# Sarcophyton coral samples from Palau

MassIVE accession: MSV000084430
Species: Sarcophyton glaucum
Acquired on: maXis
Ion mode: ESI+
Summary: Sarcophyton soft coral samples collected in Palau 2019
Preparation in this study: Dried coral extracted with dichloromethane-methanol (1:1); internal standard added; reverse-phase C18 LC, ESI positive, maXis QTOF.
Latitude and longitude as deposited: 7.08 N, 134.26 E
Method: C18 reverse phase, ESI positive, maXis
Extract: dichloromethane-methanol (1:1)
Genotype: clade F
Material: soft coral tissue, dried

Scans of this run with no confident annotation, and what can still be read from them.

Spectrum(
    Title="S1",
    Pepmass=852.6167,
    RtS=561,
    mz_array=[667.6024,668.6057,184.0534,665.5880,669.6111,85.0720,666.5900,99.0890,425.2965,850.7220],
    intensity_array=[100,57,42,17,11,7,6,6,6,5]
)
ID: Ion formula probably C48H87NO9P+. (p = 0.52).
Assigned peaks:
667.6024 C45H79O3+
665.5880 C45H77O3+

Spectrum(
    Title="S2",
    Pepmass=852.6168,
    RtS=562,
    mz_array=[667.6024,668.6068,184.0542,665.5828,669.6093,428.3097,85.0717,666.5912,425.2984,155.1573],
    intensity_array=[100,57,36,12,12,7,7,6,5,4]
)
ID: Ion formula probably C48H87NO9P+. (p = 0.52).
Assigned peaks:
667.6024 C45H79O3+
665.5828 C38H82O6P+

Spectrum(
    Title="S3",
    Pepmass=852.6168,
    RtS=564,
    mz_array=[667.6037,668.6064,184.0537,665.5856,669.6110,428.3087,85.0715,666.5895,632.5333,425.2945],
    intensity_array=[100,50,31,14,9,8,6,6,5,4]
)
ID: Ion formula probably C48H87NO9P+. (p = 0.52).
Assigned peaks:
667.6037 C45H79O3+

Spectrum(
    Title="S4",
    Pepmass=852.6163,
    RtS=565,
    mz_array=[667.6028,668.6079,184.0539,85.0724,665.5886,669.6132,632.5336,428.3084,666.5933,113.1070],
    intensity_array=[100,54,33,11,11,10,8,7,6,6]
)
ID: Ion formula probably C48H87NO9P+. (p = 0.52).
Assigned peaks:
668.6079 C41H83NO3P+
667.6028 C45H79O3+
666.5933 C41H81NO3P+
665.5886 C45H77O3+

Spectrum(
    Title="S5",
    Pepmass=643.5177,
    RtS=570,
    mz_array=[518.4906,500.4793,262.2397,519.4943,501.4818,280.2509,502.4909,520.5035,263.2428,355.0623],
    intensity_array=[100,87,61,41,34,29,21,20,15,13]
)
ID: Ion formula probably C36H72N2O5P+. This ion alone may not settle the call.

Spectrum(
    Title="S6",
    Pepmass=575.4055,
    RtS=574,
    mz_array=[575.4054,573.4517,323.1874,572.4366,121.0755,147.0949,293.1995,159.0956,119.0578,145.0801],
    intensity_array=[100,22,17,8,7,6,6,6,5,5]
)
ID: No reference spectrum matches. Formula: undetermined. Low-mass fragments fit 121.0755 C7H9N2+.

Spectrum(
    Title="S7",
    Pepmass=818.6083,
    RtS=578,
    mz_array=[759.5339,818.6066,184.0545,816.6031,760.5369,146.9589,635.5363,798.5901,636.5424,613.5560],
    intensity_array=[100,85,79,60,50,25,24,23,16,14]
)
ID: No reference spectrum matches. Formula: undetermined. Losses from the precursor: C3H9N to 759.5339.

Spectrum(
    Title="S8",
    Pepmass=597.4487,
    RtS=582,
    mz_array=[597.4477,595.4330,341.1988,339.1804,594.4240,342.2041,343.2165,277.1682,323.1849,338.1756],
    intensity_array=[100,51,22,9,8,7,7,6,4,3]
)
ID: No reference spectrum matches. Ranked ion formulas (unconfirmed): C33H61N2O7+, score 0.84. If right, neutral C33H60N2O7, [M+H]+. Assuming C33H61N2O7+: peaks explained: 339.1804 C18H27O6+, 323.1849 C18H27O5+.

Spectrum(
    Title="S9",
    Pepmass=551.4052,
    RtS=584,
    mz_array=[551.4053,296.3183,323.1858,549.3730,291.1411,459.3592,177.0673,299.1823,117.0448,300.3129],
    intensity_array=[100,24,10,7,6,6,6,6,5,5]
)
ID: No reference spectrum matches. Formula: undetermined. Low-mass fragments fit 117.0448 C7H5N2+.

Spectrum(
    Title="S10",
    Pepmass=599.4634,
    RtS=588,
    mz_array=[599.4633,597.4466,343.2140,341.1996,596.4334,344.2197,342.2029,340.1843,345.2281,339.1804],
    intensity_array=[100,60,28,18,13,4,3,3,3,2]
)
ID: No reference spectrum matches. Ranked ion formulas (unconfirmed): C33H63N2O7+, score 0.66. If right, neutral C33H62N2O7, [M+H]+.

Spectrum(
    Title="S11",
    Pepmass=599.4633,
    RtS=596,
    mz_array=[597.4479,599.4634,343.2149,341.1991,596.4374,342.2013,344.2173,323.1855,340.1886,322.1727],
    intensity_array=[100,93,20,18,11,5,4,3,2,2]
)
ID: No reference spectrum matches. Ranked ion formulas (unconfirmed): C33H63N2O7+, score 0.10.

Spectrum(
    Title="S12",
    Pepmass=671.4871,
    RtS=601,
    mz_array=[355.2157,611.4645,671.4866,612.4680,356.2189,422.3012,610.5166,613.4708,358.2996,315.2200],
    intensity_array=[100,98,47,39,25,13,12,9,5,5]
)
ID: Ion formula probably C39H68NaO7+.

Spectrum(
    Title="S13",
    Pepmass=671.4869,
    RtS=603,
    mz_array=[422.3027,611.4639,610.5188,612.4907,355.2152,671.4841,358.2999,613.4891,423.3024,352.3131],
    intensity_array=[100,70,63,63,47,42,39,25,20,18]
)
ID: C39H68NaO7+; most likely C39H68O7 as [M+Na]+. No structure assigned.

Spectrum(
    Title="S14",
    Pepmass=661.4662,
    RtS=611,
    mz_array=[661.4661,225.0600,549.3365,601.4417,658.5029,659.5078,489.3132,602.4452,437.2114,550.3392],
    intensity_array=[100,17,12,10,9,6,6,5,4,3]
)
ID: Ion formula probably C37H66NaO8+.

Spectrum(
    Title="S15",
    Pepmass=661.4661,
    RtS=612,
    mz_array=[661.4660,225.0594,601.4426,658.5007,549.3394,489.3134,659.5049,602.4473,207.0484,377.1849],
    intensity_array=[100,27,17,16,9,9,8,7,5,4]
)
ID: Ion formula probably C37H66NaO8+.
